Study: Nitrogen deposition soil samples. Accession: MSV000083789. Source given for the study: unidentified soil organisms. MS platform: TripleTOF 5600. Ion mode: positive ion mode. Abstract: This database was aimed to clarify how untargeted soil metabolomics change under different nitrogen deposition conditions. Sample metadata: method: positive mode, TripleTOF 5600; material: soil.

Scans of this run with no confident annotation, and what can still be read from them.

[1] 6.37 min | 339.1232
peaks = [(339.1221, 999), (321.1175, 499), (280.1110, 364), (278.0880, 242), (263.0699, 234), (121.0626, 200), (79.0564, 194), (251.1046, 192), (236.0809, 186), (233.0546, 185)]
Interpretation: No annotation.

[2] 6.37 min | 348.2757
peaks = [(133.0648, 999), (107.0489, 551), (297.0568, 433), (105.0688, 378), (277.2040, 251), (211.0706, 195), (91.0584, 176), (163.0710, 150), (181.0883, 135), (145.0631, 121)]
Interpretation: Unknown.

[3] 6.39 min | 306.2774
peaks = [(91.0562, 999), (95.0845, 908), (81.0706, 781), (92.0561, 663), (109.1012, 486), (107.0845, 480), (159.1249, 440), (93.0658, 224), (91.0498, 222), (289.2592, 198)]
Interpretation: Tentative composition C20H36NO+. Another ion of the same compound would help confirm this.

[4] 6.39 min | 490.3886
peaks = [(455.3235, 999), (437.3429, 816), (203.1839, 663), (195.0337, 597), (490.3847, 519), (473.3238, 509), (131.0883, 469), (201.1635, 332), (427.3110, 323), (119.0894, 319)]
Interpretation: Unknown.

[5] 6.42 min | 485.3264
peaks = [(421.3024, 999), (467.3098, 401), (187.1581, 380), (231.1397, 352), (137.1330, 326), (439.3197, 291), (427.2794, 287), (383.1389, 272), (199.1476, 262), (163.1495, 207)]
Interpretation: Neutral losses: CH2O2 to 439.3197. Low-mass fragments fit 163.1495 C12H19+, 137.1330 C10H17+. Tentative formulas, best first: C25H45N2O7+ (score 0.11, explains 69%).

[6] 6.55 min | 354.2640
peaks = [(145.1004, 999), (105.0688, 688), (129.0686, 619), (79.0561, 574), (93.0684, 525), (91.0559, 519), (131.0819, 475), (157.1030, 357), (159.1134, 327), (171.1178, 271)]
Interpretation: Ion C20H36NO4+, likely [M+NH4]+ of C20H32O4; structure open.

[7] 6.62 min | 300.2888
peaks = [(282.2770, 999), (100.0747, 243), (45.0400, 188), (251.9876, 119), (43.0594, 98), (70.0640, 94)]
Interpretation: Neutral losses: H2O to 282.2770. Low-mass fragments fit 70.0640 C4H8N+.

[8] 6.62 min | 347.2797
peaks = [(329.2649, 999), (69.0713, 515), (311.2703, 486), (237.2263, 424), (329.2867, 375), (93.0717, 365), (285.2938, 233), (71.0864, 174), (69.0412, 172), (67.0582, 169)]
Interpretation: Tentative composition C19H39O5+. Another ion of the same compound would help confirm this.

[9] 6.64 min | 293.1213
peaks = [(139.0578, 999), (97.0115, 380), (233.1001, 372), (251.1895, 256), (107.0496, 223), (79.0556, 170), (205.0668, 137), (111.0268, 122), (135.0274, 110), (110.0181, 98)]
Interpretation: Neutral losses: C2H4O2 to 233.1001. Low-mass fragments fit 79.0556 C6H7+. Tentative formulas, best first: C16H21O3S+ (score 0.43, explains 73%).

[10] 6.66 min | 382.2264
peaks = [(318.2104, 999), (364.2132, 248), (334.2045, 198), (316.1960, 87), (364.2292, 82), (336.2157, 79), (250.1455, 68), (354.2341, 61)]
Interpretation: Tentative composition C17H36NO6S+.
Peaks:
  316.1960: C16H30NO3S+
  318.2104: C16H32NO3S+
  334.2045: C16H32NO4S+
  354.2341: C16H36NO5S+
  364.2132: C17H34NO5S+

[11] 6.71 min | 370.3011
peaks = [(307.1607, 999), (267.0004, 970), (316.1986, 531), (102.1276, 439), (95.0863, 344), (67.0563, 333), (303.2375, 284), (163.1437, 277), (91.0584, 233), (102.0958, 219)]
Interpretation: Low-mass fragments fit 163.1437 C7H19N2O2+, 102.1276 C6H16N+, 95.0863 C7H11+.

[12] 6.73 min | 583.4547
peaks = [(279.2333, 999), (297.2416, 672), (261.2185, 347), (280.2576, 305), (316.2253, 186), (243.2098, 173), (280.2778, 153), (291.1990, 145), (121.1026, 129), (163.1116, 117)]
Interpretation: Low-mass fragments fit 121.1026 C9H13+.

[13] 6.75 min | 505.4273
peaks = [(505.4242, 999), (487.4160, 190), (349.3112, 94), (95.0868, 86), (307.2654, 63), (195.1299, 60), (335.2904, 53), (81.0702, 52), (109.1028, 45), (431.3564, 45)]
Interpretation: Neutral losses: H2O to 487.4160. Low-mass fragments fit 109.1028 C8H13+, 95.0868 C7H11+, 81.0702 C6H9+.

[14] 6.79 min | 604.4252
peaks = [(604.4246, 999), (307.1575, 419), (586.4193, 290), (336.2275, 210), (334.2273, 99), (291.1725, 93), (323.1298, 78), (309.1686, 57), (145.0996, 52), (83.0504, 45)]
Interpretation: Neutral losses: H2O to 586.4193. Low-mass fragments fit 83.0504 C5H7O+.

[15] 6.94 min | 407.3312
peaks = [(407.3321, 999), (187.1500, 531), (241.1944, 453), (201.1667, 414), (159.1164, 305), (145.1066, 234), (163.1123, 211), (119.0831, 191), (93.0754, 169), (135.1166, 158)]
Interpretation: Tentative composition C29H43O+. Possibly formed in the source.
Peaks:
  135.1166: C10H15+
  159.1164: C12H15+
  163.1123: C11H15O+
  187.1500: C14H19+
  241.1944: C18H25+
  407.3321: precursor

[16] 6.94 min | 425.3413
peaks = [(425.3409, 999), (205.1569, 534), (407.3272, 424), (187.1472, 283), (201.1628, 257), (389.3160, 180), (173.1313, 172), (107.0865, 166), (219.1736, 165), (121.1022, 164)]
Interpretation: Ion C29H45O2+, likely [M+H]+ of C29H44O2; structure open. Likely class: Prenol lipids.
Peaks:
  107.0865: C8H11+
  121.1022: C9H13+
  173.1313: C13H17+
  187.1472: C14H19+
  201.1628: C15H21+
  219.1736: C15H23O+
  425.3409: precursor

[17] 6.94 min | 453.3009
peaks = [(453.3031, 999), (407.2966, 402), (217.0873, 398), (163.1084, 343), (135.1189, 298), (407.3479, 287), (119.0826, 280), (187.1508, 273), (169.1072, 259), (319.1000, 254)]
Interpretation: Tentative composition C29H41O4+.

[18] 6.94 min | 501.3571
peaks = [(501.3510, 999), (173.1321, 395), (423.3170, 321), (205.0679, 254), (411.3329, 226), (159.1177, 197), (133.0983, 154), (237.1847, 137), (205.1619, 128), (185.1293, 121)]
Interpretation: Low-mass fragments fit 159.1177 C12H15+.

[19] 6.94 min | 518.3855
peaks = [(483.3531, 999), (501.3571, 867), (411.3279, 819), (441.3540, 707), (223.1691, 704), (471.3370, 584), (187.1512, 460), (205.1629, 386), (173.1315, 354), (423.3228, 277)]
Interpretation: Tentative composition C31H52NO5+.
Peaks:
  173.1315: C13H17+
  223.1691: C14H23O2+
  411.3279: C28H43O2+
  423.3228: C29H43O2+
  501.3571: C31H49O5+

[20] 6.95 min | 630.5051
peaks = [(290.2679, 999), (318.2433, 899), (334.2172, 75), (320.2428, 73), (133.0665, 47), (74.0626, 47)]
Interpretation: Tentative formulas, best first: C39H68NO5+ (score 0.09, explains 87%).

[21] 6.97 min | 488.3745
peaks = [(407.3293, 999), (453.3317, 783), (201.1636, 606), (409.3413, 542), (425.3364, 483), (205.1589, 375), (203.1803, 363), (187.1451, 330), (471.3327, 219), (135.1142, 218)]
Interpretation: Tentative composition C30H50NO4+.

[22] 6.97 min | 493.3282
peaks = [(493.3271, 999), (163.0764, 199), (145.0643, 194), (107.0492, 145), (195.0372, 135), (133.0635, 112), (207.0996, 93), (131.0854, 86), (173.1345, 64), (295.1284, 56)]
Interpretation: Tentative composition C30H46NaO4+. Another ion of the same compound would help confirm this.
Peaks:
  107.0492: C7H7O+
  131.0854: C10H11+
  133.0635: C7H10NaO+
  163.0764: C10H11O2+
  173.1345: C13H17+
  207.0996: C10H16NaO3+
  295.1284: C17H20NaO3+
  493.3271: precursor

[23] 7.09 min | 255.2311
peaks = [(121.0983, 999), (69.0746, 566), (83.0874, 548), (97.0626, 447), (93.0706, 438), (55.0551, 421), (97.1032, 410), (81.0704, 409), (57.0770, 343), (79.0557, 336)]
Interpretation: Low-mass fragments fit 81.0704 C6H9+, 55.0551 C4H7+.

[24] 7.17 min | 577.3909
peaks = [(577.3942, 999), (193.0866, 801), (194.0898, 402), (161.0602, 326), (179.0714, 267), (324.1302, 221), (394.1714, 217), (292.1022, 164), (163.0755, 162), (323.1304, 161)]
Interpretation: Ion C28H58NaO10+, likely [M+Na]+ of C28H58O10; structure open. Another ion of the same compound would help confirm this.
Peaks:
  161.0602: C10H9O2+
  163.0755: C10H11O2+
  179.0714: C10H11O3+
  193.0866: C11H13O3+
  323.1304: C11H24NaO9+
  577.3942: precursor

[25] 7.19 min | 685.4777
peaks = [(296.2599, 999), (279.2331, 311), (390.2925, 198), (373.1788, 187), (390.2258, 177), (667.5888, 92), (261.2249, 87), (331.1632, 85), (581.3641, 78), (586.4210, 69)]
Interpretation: [M+NH4]+ of C35H61N3O9; a weak lead is Enniatin A1, CCC(C)C1C(=O)OC(C(C)C)C(=O)N(C)C(C(C)CC)C(=O)OC(C(C)C)C(=O)N(C)C(C(C)C)C(=O)OC(C(C)C)C(=O)N1C or something close to it. A better scan would help confirm this.
Ranked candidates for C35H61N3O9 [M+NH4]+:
  Enniatin I, CCC(C)C1OC(=O)C(C(C)C)N(C)C(=O)C(C(C)C)OC(=O)C(C(C)C)N(C)C(=O)C(C(C)CC)OC(=O)C(C(C)C)N(C)C1=O (9%)
  Enniatin A1, CCC(C)C1C(=O)OC(C(C)C)C(=O)N(C)C(C(C)CC)C(=O)OC(C(C)C)C(=O)N(C)C(C(C)C)C(=O)OC(C(C)C)C(=O)N1C (7%)
  not listed (84%)
Peaks:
  279.2331: C18H31O2+
  296.2599: C18H34NO2+
  390.2258: C17H32N3O7+
  586.4210: C34H56N3O5+

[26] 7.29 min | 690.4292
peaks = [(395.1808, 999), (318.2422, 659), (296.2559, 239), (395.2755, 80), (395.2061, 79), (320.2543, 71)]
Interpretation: [M+Na]+ of C35H61N3O9; a weak lead is Enniatin A1, CCC(C)C1C(=O)OC(C(C)C)C(=O)N(C)C(C(C)CC)C(=O)OC(C(C)C)C(=O)N(C)C(C(C)C)C(=O)OC(C(C)C)C(=O)N1C or something close to it. Another ion of the same compound would help confirm this.
Peaks:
  296.2559: C16H35NNaO2+

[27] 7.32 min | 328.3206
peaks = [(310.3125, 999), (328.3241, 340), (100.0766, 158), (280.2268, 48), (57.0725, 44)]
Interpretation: Ion C20H42NO2+, likely [M+H]+ of C20H41NO2; structure open.
Peaks:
  100.0766: C5H10NO+
  310.3125: C20H40NO+
  328.3241: precursor

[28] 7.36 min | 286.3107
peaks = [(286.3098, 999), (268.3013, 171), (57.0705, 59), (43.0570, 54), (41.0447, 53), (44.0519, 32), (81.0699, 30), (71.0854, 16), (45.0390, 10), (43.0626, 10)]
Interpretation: Ion C18H40NO+, likely [M+H]+ of C18H39NO; structure open.
Peaks:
  57.0705: C4H9+
  71.0854: C5H11+
  81.0699: C6H9+
  268.3013: C18H38N+
  286.3098: precursor

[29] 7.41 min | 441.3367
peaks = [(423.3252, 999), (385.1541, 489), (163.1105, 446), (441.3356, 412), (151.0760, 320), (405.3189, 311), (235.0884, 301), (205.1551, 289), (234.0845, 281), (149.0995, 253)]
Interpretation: Tentative composition C29H45O3+.

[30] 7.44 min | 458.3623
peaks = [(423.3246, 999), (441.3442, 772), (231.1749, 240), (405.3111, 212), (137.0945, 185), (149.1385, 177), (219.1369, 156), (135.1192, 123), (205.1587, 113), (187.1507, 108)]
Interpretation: Tentative composition C29H48NO3+.

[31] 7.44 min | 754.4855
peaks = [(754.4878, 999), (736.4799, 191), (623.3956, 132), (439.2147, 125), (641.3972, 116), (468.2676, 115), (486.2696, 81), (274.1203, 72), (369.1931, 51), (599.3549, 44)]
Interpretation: Neutral losses: H2O to 736.4799.

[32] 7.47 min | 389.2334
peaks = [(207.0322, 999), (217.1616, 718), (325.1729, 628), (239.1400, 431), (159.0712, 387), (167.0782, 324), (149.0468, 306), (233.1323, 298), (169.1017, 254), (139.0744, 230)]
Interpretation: Unknown.

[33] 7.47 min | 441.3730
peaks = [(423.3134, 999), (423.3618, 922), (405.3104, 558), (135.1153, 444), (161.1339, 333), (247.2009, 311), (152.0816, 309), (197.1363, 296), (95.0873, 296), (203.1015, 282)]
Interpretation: Tentative composition C30H49O2+. Some main peaks are unassigned, so the spectrum may be mixed.

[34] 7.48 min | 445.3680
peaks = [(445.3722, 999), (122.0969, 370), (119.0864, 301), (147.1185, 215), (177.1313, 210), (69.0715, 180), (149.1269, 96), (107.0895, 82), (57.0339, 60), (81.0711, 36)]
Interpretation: Low-mass fragments fit 122.0969 C8H12N+, 119.0864 C9H11+, 81.0711 C6H9+, 69.0715 C5H9+, 57.0339 C3H5O+.
